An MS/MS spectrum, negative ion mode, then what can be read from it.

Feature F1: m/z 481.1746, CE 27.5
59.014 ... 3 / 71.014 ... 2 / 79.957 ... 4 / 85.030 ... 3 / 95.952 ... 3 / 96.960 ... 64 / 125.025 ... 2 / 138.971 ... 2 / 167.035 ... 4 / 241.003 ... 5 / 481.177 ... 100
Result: Best ion formula, uncertain: C20H33O11S-. Confidence 0.60.
Annotated peaks: 481.177 C20H33O11S- precursor; 241.003 C6H9O8S-; 167.035 C8H7O4-; 96.960 HO4S-; 85.030 C4H5O2-; 59.014 C2H3O2-

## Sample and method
Study organism: Pithecellobium dulce
Mass spectrometer: Q Exactive
Title: Reference metabolome of Pithecellobium dulce, several tissues, redundant spectra removed
